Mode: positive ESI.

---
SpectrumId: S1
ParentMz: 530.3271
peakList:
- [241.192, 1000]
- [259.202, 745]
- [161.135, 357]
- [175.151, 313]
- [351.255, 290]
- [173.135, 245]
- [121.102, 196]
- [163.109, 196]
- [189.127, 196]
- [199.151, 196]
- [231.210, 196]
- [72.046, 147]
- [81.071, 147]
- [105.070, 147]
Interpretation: Ion C27H48NO9+, likely [M+NH4]+ of C27H44O9; structure open. Eluted at 1.6 min.

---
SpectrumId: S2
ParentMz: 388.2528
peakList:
- [89.061, 1000, "C4H9O2+"]
- [133.087, 343, "C6H13O3+"]
- [45.035, 197, "C2H5O+"]
- [74.065, 62]
- [177.116, 61]
- [87.048, 40]
- [111.044, 40]
- [116.074, 40]
- [56.053, 32]
- [84.048, 32]
- [129.055, 32]
- [101.060, 24]
- [371.222, 24]
Interpretation: [M+NH4]+ of C16H34O9, probably Octaethylene glycol, OCCOCCOCCOCCOCCOCCOCCOCCO. Likely class: Organooxygen compounds. (p = 0.88). Eluted at 1.5 min.
Structure candidates for C16H34O9 [M+NH4]+, most likely first: Octaethylene glycol, OCCOCCOCCOCCOCCOCCOCCOCCO: 0.88 | something else: 0.12

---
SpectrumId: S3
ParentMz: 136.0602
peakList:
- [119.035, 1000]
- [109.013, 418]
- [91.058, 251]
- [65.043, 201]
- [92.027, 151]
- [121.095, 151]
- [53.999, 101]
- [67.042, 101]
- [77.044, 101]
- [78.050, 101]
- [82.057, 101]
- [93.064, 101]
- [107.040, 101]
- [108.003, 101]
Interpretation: Ion formula C5H6N5+; adduct and structure open. This scan alone may not settle the call. Much of the strong signal is not assigned to this ion. Eluted at 1.6 min.

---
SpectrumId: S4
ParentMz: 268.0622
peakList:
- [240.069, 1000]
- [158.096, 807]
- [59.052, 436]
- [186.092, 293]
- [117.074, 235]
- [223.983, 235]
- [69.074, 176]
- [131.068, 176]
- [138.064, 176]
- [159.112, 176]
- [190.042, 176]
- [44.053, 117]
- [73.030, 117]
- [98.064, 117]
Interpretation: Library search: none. No formula scored well. Precursor loses CO to 240.069. Low-mass fragments fit 73.030 C3H5O2+. Eluted at 1.5 min.

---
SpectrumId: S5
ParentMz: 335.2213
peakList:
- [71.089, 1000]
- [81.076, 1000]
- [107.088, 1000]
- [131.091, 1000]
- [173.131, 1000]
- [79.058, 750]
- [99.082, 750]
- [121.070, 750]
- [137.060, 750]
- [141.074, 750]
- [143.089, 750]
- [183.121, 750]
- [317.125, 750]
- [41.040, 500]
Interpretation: Ion formula probably C20H31O4+. Much of the strong signal is not assigned to this ion. Eluted at 1.5 min.

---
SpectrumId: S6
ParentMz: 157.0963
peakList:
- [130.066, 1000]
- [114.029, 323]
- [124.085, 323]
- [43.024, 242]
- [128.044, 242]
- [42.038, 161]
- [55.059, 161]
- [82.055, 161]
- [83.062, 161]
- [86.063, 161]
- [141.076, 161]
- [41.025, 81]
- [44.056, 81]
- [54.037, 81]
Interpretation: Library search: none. No formula scored well. Low-mass fragments fit 83.062 C4H7N2+. Eluted at 1.5 min.

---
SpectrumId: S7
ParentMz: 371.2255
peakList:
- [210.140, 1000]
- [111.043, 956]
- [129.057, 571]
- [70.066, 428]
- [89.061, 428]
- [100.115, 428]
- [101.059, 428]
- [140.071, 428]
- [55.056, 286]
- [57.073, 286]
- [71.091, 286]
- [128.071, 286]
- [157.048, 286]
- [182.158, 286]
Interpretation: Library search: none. No formula scored well. Low-mass fragments fit 89.061 C4H9O2+, 70.066 C4H8N+, 55.056 C4H7+. Eluted at 1.5 min.

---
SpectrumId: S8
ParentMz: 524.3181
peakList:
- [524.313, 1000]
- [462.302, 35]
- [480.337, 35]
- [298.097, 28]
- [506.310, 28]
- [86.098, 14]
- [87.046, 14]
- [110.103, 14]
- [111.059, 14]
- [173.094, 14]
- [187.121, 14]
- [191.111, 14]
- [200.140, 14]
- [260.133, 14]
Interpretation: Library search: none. No formula scored well. Precursor loses CO2 to 480.337. Low-mass fragments fit 86.098 C5H12N+. Eluted at 1.6 min.

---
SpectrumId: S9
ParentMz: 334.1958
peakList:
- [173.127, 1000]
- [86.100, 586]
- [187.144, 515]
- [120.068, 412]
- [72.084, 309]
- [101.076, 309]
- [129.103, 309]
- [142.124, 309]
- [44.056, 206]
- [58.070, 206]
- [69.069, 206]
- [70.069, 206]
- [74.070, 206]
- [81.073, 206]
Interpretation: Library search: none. No formula scored well. Low-mass fragments fit 69.069 C5H9+. Eluted at 1.5 min.

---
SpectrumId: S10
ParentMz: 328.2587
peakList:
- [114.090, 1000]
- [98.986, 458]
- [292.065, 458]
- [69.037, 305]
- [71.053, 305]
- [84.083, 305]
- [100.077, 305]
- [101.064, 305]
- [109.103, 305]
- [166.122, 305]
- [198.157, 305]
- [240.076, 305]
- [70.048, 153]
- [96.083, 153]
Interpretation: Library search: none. No formula scored well. Low-mass fragments fit 109.103 C8H13+, 96.083 C6H10N+, 84.083 C5H10N+. Eluted at 1.4 min.

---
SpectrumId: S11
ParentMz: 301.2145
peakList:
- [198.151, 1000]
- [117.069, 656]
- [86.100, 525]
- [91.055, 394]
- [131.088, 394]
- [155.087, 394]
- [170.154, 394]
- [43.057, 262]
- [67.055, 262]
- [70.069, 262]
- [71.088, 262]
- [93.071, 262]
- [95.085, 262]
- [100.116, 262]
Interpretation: Ion formula probably C20H29O2+. Much of the strong signal is not assigned to this ion. Eluted at 1.5 min.

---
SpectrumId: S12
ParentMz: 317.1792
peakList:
- [86.098, 1000, "C5H12N+"]
- [200.140, 475, "C9H18N3O2+"]
- [155.119, 381, "C8H15N2O+"]
- [183.117, 244]
- [213.125, 238, "C10H17N2O3+"]
- [141.104, 228, "C7H13N2O+"]
- [273.098, 202]
- [128.110, 159]
- [283.130, 139]
- [110.073, 125]
- [69.074, 94]
- [81.070, 94, "C6H9+"]
- [90.057, 94]
- [91.058, 94]
Interpretation: Ion C13H25N4O5+, likely [M+H]+ of C13H24N4O5; structure open. This scan alone may not settle the call. (p = 0.87). Eluted at 1.6 min.
Structure candidates for C13H24N4O5 [M+H]+, most likely first: Asn-Ile-Ala, CCC(C)C(NC(=O)C(N)CC(N)=O)C(=O)NC(C)C(=O)O: 0.17 | Asn-Leu-Ala, CC(C)CC(NC(=O)C(N)CC(N)=O)C(=O)NC(C)C(=O)O: 0.05 | something else: 0.78

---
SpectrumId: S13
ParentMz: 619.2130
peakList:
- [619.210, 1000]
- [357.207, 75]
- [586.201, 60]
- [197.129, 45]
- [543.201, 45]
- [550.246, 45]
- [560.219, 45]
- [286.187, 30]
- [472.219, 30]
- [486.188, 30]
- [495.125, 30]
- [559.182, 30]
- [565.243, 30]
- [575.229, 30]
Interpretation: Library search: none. Formula candidates: C33H35F3KN2O4+ 0.86; C36H34F2KN2O3+ 0.10. Top candidate: [M+K]+ of C33H35F3N2O4. Assuming C33H35F3KN2O4+: peaks explained: 575.229 C32H35F3KN2O2+, 560.219 C32H34F3KNO2+, 559.182 C30H30F2KN2O4+, 495.125 C26H23F3KO4+. Precursor loses CO2 to 575.229. Eluted at 1.5 min.

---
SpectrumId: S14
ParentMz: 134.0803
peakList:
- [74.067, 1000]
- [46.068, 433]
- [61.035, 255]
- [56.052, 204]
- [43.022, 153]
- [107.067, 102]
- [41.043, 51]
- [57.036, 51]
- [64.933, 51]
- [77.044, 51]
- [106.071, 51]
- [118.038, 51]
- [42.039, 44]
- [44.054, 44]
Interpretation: Ion formula probably C5H12NO3+. May be an in-source fragment. Much of the strong signal is not assigned to this ion. Eluted at 1.5 min.

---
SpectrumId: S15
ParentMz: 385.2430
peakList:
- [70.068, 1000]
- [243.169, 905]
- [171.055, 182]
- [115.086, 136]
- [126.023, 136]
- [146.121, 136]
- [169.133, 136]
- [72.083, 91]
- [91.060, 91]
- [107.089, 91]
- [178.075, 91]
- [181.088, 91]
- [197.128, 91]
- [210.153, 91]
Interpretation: Ion formula probably C18H33N4O5+. This spectrum alone may not be enough to confirm it. Eluted at 1.5 min.

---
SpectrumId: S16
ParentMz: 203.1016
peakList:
- [132.046, 1000, "C8H6NO+"]
- [130.068, 697]
- [56.051, 245, "C3H6N+"]
- [157.076, 209]
- [84.044, 139, "C4H6NO+"]
- [60.046, 112, "C2H6NO+"]
- [127.031, 96]
- [158.062, 75]
- [57.035, 45, "C3H5O+"]
- [59.063, 45]
- [88.079, 45]
- [104.051, 45, "C7H6N+"]
- [44.056, 30]
- [45.037, 30]
Interpretation: Ion C8H15N2O4+, likely [M+H-H2O]+ of C8H16N2O5; structure open. Likely class: Carboxylic acids and derivatives. Another ion of the same compound would help confirm this. (p = 0.87). Eluted at 1.6 min.

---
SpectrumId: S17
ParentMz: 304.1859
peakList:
- [86.097, 1000, "C5H12N+"]
- [72.083, 327, "C4H10N+"]
- [130.066, 255, "C9H8N+"]
- [157.136, 217, "C8H17N2O+"]
- [44.054, 203]
- [91.056, 162, "C7H7+"]
- [104.075, 162]
- [246.081, 162]
- [60.047, 122]
- [74.062, 122]
- [116.079, 122]
- [120.067, 122, "C4H10NO3+"]
- [129.068, 122, "C5H9N2O2+"]
- [134.083, 122, "C5H12NO3+"]
Interpretation: Ion formula probably C13H26N3O5+. This spectrum alone may not be enough to confirm it. (p = 0.78). Eluted at 1.5 min.

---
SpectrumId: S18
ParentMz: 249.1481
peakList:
- [137.061, 1000, "C8H9O2+"]
- [79.056, 287, "C6H7+"]
- [81.072, 287, "C6H9+"]
- [204.116, 287]
- [57.036, 215]
- [59.053, 143]
- [69.033, 143, "C4H5O+"]
- [95.062, 143]
- [97.067, 143]
- [105.069, 143]
- [107.081, 143]
- [109.069, 143]
- [121.067, 143, "C8H9O+"]
- [125.069, 143]
Interpretation: Ion formula probably C15H21O3+. (p = 0.83). Eluted at 1.5 min.

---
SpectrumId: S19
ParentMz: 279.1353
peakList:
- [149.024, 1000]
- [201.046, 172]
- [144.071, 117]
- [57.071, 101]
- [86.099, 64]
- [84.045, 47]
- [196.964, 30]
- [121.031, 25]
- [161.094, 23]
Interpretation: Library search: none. Formula candidates: C11H23N2O4S+ 0.23. Low-mass fragments fit 86.099 C5H12N+, 57.071 C4H9+. Eluted at 1.5 min.

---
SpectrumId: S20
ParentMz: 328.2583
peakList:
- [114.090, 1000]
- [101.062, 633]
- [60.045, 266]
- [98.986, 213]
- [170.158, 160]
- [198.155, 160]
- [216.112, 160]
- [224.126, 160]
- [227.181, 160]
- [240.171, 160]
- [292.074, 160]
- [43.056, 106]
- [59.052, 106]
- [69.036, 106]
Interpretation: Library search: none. No formula scored well. Low-mass fragments fit 101.062 C5H9O2+, 60.045 C2H6NO+. Eluted at 1.5 min.

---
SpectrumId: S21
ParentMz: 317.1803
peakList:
- [86.099, 1000, "C5H12N+"]
- [200.138, 426]
- [155.119, 369, "C8H15N2O+"]
- [183.113, 362, "C9H15N2O2+"]
- [141.106, 154]
- [87.054, 145]
- [213.121, 142, "C5H17N4O5+"]
- [283.129, 133]
- [69.074, 92]
- [117.071, 89, "C9H9+"]
- [90.056, 88, "C3H8NO2+"]
- [72.083, 81, "C4H10N+"]
- [91.055, 80, "C7H7+"]
- [138.094, 73, "C8H12NO+"]
Interpretation: Ion C13H25N4O5+, likely [M+H]+ of C13H24N4O5; structure open. This scan alone may not settle the call. (p = 0.93). Eluted at 1.6 min.
Structure candidates for C13H24N4O5 [M+H]+, most likely first: Asn-Ile-Ala, CCC(C)C(NC(=O)C(N)CC(N)=O)C(=O)NC(C)C(=O)O: 0.19 | Asn-Leu-Ala, CC(C)CC(NC(=O)C(N)CC(N)=O)C(=O)NC(C)C(=O)O: 0.05 | something else: 0.76

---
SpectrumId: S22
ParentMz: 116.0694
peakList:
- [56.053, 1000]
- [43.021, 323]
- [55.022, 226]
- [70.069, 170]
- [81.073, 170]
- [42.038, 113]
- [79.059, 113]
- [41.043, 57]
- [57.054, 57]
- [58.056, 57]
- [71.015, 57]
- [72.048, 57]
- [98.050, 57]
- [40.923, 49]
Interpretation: Ion formula probably C5H10NO2+. May be an in-source fragment. Much of the strong signal is not assigned to this ion. Eluted at 1.6 min.

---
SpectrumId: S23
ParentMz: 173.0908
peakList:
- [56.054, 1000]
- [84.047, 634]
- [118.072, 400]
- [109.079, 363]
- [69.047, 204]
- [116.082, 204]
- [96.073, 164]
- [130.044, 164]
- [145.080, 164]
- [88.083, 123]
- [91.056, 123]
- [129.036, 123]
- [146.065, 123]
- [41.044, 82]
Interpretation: Ion formula C7H13N2O3+; adduct and structure open. Another ion of the same compound would help confirm this. Much of the strong signal is not assigned to this ion. Eluted at 1.6 min.

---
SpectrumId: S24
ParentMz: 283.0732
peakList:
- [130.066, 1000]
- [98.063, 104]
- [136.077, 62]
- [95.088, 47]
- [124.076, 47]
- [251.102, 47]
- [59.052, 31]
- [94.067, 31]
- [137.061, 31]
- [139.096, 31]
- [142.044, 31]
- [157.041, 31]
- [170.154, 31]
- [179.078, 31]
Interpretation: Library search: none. Formula candidates: C12H15N2O4S+ 0.22. Low-mass fragments fit 130.066 C9H8N+. Eluted at 1.5 min.

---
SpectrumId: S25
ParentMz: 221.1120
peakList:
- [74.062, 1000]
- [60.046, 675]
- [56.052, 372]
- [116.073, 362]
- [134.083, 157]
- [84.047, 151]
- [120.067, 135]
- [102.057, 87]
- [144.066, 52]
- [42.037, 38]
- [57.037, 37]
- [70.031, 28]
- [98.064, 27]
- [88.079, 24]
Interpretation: Ion C8H17N2O5+, likely [M+H]+ of C8H16N2O5; structure open. Much of the strong signal is not assigned to this ion. Eluted at 1.6 min.

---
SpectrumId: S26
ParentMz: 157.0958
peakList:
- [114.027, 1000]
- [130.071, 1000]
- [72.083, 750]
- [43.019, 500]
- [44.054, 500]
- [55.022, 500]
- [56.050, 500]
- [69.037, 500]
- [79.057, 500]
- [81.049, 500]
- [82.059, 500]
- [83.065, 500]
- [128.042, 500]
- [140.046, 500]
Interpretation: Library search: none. No formula scored well. Low-mass fragments fit 72.083 C4H10N+, 56.050 C3H6N+. Eluted at 1.6 min.

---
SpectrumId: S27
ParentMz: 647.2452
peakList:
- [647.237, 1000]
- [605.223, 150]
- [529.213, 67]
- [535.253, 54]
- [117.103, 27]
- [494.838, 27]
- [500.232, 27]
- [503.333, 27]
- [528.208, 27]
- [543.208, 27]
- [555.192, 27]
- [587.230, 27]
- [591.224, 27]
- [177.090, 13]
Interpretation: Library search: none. No formula scored well. Precursor loses C2H4O2 to 587.230. Low-mass fragments fit 117.103 C5H13N2O+. Eluted at 1.5 min.

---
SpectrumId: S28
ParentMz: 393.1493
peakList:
- [300.112, 1000, "C14H14N5O3+"]
- [216.090, 731]
- [240.085, 136]
- [343.112, 83]
- [375.137, 69]
- [384.358, 69]
- [204.090, 55]
- [230.103, 55]
- [246.099, 55]
- [268.085, 55]
- [272.120, 55]
- [361.120, 55]
- [258.102, 41, "C12H12N5O2+"]
- [333.140, 41]
Interpretation: Tentatively COC(=O)NC(C(=O)OC)C(O)Cc1c(C)nc2n(C)c3nc[nH]c3c(=O)n12 (C16H20N6O6, [M+H]+). Likely class: Carboxylic acids and derivatives. (p = 0.65). Eluted at 1.6 min.
Structure candidates for C16H20N6O6 [M+H]+, most likely first: COC(=O)NC(C(=O)OC)C(O)Cc1c(C)nc2n(C)c3nc[nH]c3c(=O)n12: 0.65 | COC(=O)NC(CC(O)c1c(C)nc2n(C)c3nc[nH]c3c(=O)n12)C(=O)OC (in silico): 0.03 | something else: 0.32

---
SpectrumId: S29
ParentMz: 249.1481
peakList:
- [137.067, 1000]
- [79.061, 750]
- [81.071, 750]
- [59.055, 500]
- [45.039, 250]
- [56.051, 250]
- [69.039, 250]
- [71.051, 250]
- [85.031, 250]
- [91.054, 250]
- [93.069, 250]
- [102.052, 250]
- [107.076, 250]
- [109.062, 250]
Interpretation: Ion formula probably C15H21O3+. Much of the strong signal is not assigned to this ion. Eluted at 1.5 min.

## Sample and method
Organism: Haliotis discus hannai
Acquired on: ABI Sciex 5600 TripleTOF
Run details: acclimation: 30 °C for 62 days; method: positive ion mode, HILIC; material: hepatopancreas; treatment: 31 °C acute heat for 3 hours; heat exposure: group H exposure to 31°C for 3hours; chromatography: HILIC; Acquity UPLC BEH Amide (100 x 2.1mm, 1.7µm)
Project: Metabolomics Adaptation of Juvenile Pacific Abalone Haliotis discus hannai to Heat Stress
